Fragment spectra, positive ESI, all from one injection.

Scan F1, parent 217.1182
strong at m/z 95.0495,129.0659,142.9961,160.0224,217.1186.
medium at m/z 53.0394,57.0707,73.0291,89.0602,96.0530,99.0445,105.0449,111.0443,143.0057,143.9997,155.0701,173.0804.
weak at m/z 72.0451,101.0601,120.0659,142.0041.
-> By mass alone: 155.0701 C8H11O3+, 129.0659 C5H9N2O2+, 120.0659 C4H10NO3+, 111.0443 C6H7O2+, 99.0445 C5H7O2+, 95.0495 C6H7O+, 89.0602 C4H9O2+. Possible markers: 89.0602 (polyethylene glycol unit). Elutes at 1.4 min.

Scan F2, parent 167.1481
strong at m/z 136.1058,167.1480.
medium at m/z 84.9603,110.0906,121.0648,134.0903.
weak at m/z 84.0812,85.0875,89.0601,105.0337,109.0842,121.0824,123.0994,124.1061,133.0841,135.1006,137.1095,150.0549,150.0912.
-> Precursor loses CH5N to 136.1058. Elutes at 1.4 min.

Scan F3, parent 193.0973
strong at m/z 96.0449 [C5H6NO+ loss of C5H7NO],98.0606 [C5H8NO+ loss of C5H5NO],128.0194,193.0973 [C10H13N2O2+ (precursor)].
medium at m/z 58.0660 [C3H8N+],86.0607 [C4H8NO+],97.0529,129.0202,130.0167,135.0442 [C8H7O2+ loss of C2H6N2],146.0300,148.0756 [C9H10NO+ loss of CH3NO],165.1022 [C9H13N2O+ loss of CO],175.0869 [C10H11N2O+ loss of H2O],176.1068.
weak at m/z 108.0444 [C6H6NO+ loss of C4H7NO],110.0088,150.0775,176.0705 [C10H10NO2+ loss of NH3].
-> Ion formula probably C10H13N2O2+. Confidence 0.80. Elutes at 1.6 min.

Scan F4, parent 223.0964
strong at m/z 149.0233 [C8H5O3+ loss of C4H10O].
medium at m/z 58.0660,93.0705 [C7H9+],150.0268,165.0552 [C9H9O3+ loss of C3H6O],177.0546 [C10H9O3+ loss of C2H6O].
weak at m/z 60.0816,87.0446,113.9638.
-> Likely Diethyl phthalate, CCOC(=O)c1ccccc1C(=O)OCC (C12H14O4, [M+H]+). Likely class: Benzene and substituted derivatives. Confidence 0.89. Elutes at 1.3 min.
Structure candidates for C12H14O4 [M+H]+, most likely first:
- Diethyl phthalate, CCOC(=O)c1ccccc1C(=O)OCC (89%)
- something else (11%)

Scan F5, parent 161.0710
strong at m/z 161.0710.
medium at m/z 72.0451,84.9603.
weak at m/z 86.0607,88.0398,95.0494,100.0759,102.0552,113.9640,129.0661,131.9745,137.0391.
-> Unassigned. Elutes at 1.6 min.

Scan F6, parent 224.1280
strong at m/z 58.0660 [C3H8N+],60.0816 [C3H10N+],79.0549 [C6H7+],93.0704 [C7H9+],121.0649 [C8H9O+],149.0233,165.0548 [C9H9O3+ loss of C3H9N],224.1280 [C12H18NO3+ (precursor)].
medium at m/z 128.9508,146.9610,150.0267,177.0542,207.1859.
weak at m/z 57.0706 [C4H9+],91.0546 [C7H7+],95.0862,101.9501,119.9607,166.0577.
-> Ion formula probably C12H18NO3+. Confidence 0.55. Elutes at 1.3 min.

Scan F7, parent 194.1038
strong at m/z 96.0449 [C5H6NO+ loss of C3H6N4],135.0440,194.1031 [C8H12N5O+ (precursor)].
medium at m/z 58.0660 [C3H8N+],89.0602,97.0531,98.0605 [C5H8NO+ loss of C3H4N4],165.1024,175.0869,176.1067,177.1021.
weak at m/z 80.0501 [C5H6N+],94.0655 [C6H8N+],97.0481,124.0509 [C5H6N3O+ loss of C3H6N2],134.0601,148.0754,176.0699,177.0660.
-> Ion formula probably C8H12N5O+. The call may need more than this one scan. Confidence 0.65. Elutes at 1.4 min.

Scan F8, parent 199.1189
strong at m/z 142.0975 [C6H12N3O+ loss of C2H3NO],199.1189 [C8H15N4O2+ (precursor)].
medium at m/z 55.0550 [C4H7+],69.0707 [C5H9+],83.0861 [C6H11+],85.0766 [C4H9N2+],111.1171,128.9509,139.0736,141.0008.
weak at m/z 57.0707,71.0612 [C3H7N2+],97.1017,106.9924,125.0026,135.9454,140.0710 [C7H10NO2+ loss of CH5N3],146.9618.
-> [M+H]+ of C8H14N4O2; best candidate, uncertain: Mebicar, CN1C(=O)N(C)C2C1N(C)C(=O)N2C. Likely class: Azolidines. Confidence 0.66. Elutes at 1.5 min.
Structure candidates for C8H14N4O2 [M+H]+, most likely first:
- Mebicar, CN1C(=O)N(C)C2C1N(C)C(=O)N2C (66%)
- CN1C(=O)N(C)C2(C)C1NC(=O)N2C (5%)
- CN1C(=O)NC2(C)C1N(C)C(=O)N2C (in silico) (3%)
- something else (26%)

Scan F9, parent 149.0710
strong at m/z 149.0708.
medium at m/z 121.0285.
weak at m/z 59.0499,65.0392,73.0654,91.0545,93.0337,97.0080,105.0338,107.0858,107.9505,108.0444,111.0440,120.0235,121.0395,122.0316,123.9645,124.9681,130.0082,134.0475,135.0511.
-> Ion formula C8H9N2O+; adduct and structure open. Elutes at 1.5 min.

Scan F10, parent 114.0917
strong at m/z 114.0916 [C6H12NO+ (precursor)].
medium at m/z 55.0188 [C3H3O+ loss of C3H9N],55.0552 [C4H7+ loss of C2H5NO],69.0706 [C5H9+ loss of CH3NO],87.0446.
weak at m/z 56.0502 [C3H6N+ loss of C3H6O],58.0659 [C3H8N+ loss of C3H4O],59.0499 [C3H7O+ loss of C3H5N],67.0549 [C5H7+ loss of CH5NO],68.0503 [C4H6N+ loss of C2H6O],69.0342 [C4H5O+ loss of C2H7N],71.0497 [C4H7O+ loss of C2H5N],71.0863 [C5H11+ loss of HNCO],72.0449 [C3H6NO+ loss of C3H6],72.0816 [C4H10N+ loss of C2H2O],72.9378,74.0606 [C3H8NO+ loss of C3H4],79.0548 [C6H7+ loss of H2O + NH3],85.0653 [C5H9O+ loss of CH3N],86.0355,86.0606 [C4H8NO+ loss of C2H4],86.0968 [C5H12N+ loss of CO],95.0495,96.0811 [C6H10N+ loss of H2O],97.0287,97.0652 [C6H9O+ loss of NH3],97.1017.
-> Ion C6H12NO+, likely [M+H]+ of C6H11NO; structure open. Confidence 0.76. Elutes at 1.4 min.
Structure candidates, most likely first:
- Caprolactam, OC1=NCCCCC1 as [M+H]+ (13%)
- Aminocaproic acid, NCCCCCC(=O)O as [M+H-H2O]+ (5%)
- something else (82%)

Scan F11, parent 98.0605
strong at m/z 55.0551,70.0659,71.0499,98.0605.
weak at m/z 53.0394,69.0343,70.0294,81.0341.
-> Precursor loses HCN to 71.0499, CO to 70.0659, HNCO to 55.0551. Elutes at 1.4 min.

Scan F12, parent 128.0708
strong at m/z 55.0552 [C4H7+ loss of C2H3NO2],69.0343 [C4H5O+ loss of C2H5NO],97.0288 [C5H5O2+ loss of CH5N],100.0760 [C5H10NO+ loss of CO],128.0707 [C6H10NO2+ (precursor)].
medium at m/z 58.0660 [C3H8N+ loss of C3H2O2],69.0705 [C5H9+ loss of CHNO2],71.0498 [C4H7O+ loss of C2H3NO],72.0452 [C3H6NO+ loss of C3H4O],81.0704,82.0657 [C5H8N+ loss of CH2O2],83.0860,86.0605 [C4H8NO+ loss of C2H2O],86.0970,88.0400 [C3H6NO2+ loss of C3H4],100.0248,105.0034,110.0603 [C6H8NO+ loss of H2O],110.0968,111.0445 [C6H7O2+ loss of NH3].
weak at m/z 55.9352,67.0548 [C5H7+ loss of CH3NO2],83.0496 [C5H7O+ loss of CH3NO],86.9933,98.0966,101.0253,118.0351.
-> Ion C6H10NO2+, likely [M+H]+ of C6H9NO2; structure open. Confidence 0.76. Elutes at 1.5 min.

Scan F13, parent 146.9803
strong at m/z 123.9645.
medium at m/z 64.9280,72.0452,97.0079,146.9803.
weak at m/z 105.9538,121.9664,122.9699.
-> Likely inorganic or metal-containing ion. Confidence 0.80. Elutes at 1.5 min.

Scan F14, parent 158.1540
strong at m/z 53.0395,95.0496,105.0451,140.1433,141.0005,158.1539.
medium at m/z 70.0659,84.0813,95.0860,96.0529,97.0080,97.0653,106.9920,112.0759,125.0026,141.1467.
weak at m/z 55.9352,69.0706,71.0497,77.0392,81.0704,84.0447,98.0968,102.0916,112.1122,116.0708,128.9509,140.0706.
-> Ion formula probably C9H20NO+. Elutes at 1.5 min.

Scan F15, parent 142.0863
strong at m/z 98.0605 [C5H8NO+ loss of C2H4O],124.0758 [C7H10NO+ loss of H2O],142.0863 [C7H12NO2+ (precursor)].
medium at m/z 55.0551 [C4H7+ loss of C3H5NO2],58.0659 [C3H8N+ loss of C4H4O2],95.0495 [C6H7O+ loss of CH5NO],96.0812 [C6H10N+ loss of CH2O2].
weak at m/z 53.0394 [C4H5+ loss of C3H7NO2],70.0658 [C4H8N+ loss of C3H4O2],79.0549 [C6H7+ loss of CH5NO2],81.0704 [C6H9+ loss of CH3NO2],82.0291 [C4H4NO+ loss of C3H8O],97.0654 [C6H9O+ loss of CH3NO],100.1122,105.0451,114.0915 [C6H12NO+ loss of CO],125.0793.
-> Ion C7H12NO2+, likely [M+H]+ of C7H11NO2; structure open. Confidence 0.75. Elutes at 1.4 min.

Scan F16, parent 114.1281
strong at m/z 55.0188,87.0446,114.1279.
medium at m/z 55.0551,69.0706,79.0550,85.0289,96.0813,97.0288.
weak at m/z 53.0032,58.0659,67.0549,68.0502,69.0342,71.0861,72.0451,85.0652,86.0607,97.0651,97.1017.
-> Ion formula probably C7H16N+. Elutes at 1.4 min.

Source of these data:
Study organism: Water
Preparation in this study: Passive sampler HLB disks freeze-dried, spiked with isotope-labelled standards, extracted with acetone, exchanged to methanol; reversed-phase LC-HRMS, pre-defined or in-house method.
Material: river water passive sampler extract
Method: in-house method, reversed-phase LC-HRMS
Repository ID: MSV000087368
